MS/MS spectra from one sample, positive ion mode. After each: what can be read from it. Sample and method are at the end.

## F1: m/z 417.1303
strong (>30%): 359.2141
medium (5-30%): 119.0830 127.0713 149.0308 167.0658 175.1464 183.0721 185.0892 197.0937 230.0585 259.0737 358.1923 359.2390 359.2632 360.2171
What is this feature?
Best ion formula, uncertain: C20H26KO7+. This ion alone may not settle the call. Some main peaks are unassigned, so the spectrum may be mixed. Retention time: 0.3 min. Collision energy 20.

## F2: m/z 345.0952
strong (>30%): 182.9921 315.0494 [C16H11O7+ loss of C2H6] 345.0969 [C18H17O7+ precursor]
medium (5-30%): 133.0661 [C9H9O+] 154.9893 155.0001 287.0467 287.0600 312.0538 312.0658 316.0520 317.0609 330.0686
weak (<5%): 135.0296 135.0423 [C8H7O2+] 135.0492 158.0697 179.9996 183.9968 228.0416 228.0804 313.0609
What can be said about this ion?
C18H17O7+; most likely C18H16O7 as [M+H]+. No structure assigned. This scan alone may not settle the call. (p = 0.80). Retention time: 0.4 min. Collision energy 20.
Chance of each structure for C18H16O7 [M+H]+: Cirsilineol, COc1cc(-c2cc(=O)c3c(O)c(OC)c(OC)cc3o2)ccc1O, p=0.09; Xanthomicrol, COc1c(OC)c(O)c2c(=O)cc(-c3ccc(O)cc3)oc2c1OC, p=0.08; Nevadensin, COc1ccc(-c2cc(=O)c3c(O)c(OC)c(O)c(OC)c3o2)cc1, p=0.05; not listed, p=0.78

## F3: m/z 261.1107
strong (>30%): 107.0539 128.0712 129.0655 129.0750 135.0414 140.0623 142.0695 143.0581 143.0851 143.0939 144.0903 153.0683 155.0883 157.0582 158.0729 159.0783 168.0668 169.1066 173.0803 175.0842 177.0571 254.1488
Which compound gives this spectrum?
Best ion formula, uncertain: C15H17O4+. This ion alone may not settle the call. Some main peaks are unassigned, so the spectrum may be mixed. Retention time: 0.4 min. Collision energy 20.

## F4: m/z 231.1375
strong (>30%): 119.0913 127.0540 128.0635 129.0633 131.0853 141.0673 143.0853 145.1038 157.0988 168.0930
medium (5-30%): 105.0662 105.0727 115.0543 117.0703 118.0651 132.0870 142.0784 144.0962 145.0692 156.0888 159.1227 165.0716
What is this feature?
Composition C15H19O2+; not identified further. Some main peaks are unassigned, so the spectrum may be mixed. Retention time: 0.5 min. Collision energy 20.

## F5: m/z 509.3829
strong (>30%): 149.0607 [C9H9O2+] 153.0561 [C8H9O3+] 181.0865 [C10H13O3+]
medium (5-30%): 121.0603 121.0673 149.0492 150.0592 150.0692 199.0933 199.1047 275.2921
weak (<5%): 104.0605 111.1156 121.1028 [C9H13+] 135.1234 163.0816 167.0762 167.1479 182.0833 182.0949 200.0999 293.2910
Best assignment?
Best ion formula, uncertain: C30H53O6+. This spectrum alone may not be enough to confirm it. (p = 0.70). Retention time: 3.1 min. Collision energy 20.

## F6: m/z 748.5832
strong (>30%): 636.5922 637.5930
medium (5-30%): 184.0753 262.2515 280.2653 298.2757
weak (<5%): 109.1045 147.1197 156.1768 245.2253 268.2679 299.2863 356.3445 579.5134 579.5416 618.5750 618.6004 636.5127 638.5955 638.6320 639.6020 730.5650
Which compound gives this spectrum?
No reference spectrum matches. Candidate ion formulas, none certain: C41H83NO8P+, score 0.62. If right, neutral C41H82NO8P, [M+H]+. If C41H83NO8P+: peaks explained: 636.5922 C40H78NO4+, 579.5416 C37H71O4+, 298.2757 C18H36NO2+, 280.2653 C18H34NO+, 262.2515 C18H32N+. Retention time: 4.3 min. Collision energy 20.

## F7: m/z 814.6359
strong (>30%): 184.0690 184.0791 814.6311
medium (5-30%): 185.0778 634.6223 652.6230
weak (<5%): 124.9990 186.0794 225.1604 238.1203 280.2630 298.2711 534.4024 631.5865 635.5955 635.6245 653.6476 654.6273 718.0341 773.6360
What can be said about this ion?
Composition C46H89NO8P+; not identified further. This scan alone may not settle the call. Retention time: 5.1 min. Collision energy 20.

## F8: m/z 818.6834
strong (>30%): 383.3640 [C28H47+] 384.3688
medium (5-30%): 161.1337 [C12H17+] 327.3046 [C24H39+] 384.3851 [C24H50NO2+] 385.3752 401.2854
weak (<5%): 109.1045 111.1030 111.1181 127.0448 135.1152 145.0525 147.1210 148.1238 149.1332 175.1491 180.1794 271.2350 301.2842 383.2800 384.2883
Annotation?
[M+NH4]+ of C50H88O7; a weak lead is CCCCCCCCCCCCCCCC(=O)OCC1OC(OC2CCC3(C)C(=CCC4C3CCC3(C)C(C(C)CCC(C)C(C)C)CCC43)C2)C(O)C(O)C1O or something close to it. Likely class: Steroids and steroid derivatives. (p = 0.53). Retention time: 6.0 min. Collision energy 20.
Chance of each structure for C50H88O7 [M+NH4]+: CCCCCCCCCCCCCCCC(=O)OCC1OC(OC2CCC3(C)C(=CCC4C3CCC3(C)C(C(C)CCC(C)C(C)C)CCC43)C2)C(O)C(O)C1O, p=0.53; not listed, p=0.47

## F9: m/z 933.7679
strong (>30%): 266.7497 321.2275 [C16H33O6+] 335.2498 [C23H31N2+] 597.5096 800.3304
Best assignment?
Best ion formula, uncertain: C59H101N2O6+. This ion alone may not settle the call. (p = 0.81). Retention time: 7.4 min. Collision energy 20.

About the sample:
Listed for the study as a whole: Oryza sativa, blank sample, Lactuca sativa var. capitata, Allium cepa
Mass spectrometer: Waters Xevo G2 Q-Tof
Sample metadata: organism: Helianthus annuus; tissue: leaf, stem; growth med: soil (promix and vermiculite); cultivar: Coconut ice
Dataset: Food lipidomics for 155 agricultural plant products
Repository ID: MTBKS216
